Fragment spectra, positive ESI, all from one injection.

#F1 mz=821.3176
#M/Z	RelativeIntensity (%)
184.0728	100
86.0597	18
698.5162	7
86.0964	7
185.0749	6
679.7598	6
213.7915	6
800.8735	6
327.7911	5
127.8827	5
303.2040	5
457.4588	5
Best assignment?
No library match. No formula scored well. Fragments with one fitting formula: 86.0964 C5H12N+, 86.0597 C4H8NO+. Elutes at 1439 s.

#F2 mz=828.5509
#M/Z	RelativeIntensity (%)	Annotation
647.4969	100
184.0733	66
146.9818	51	C2H5NaO4P+
86.0964	27	C5H12N+
771.4874	22
625.5165	13
570.5482	12
646.4891	12
645.4888	4
95.0855	3
Identity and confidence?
Tentative composition C46H80NNaO8P+. Estimated probability 0.65. Elutes at 1443 s.

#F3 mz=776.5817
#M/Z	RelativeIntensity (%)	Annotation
184.0732	100	C5H15NO4P+
185.0765	20
186.0776	11
596.4764	7
146.9815	6
86.0962	6	C5H12N+
What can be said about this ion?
Likely the lipid PC 34:1;O (C42H82NO9P, [M+H]+). Estimated probability 0.87. Elutes at 1443 s.

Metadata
Source: Homo sapiens
Acquired on: Orbitrap Eclipse
Study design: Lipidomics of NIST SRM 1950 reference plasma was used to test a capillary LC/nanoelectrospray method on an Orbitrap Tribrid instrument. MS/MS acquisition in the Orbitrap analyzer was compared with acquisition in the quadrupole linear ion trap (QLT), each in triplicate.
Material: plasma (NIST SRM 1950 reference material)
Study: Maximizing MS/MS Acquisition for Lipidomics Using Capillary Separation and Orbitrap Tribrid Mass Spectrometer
Tags: lipidomics, nanoLC, tribrid instrument
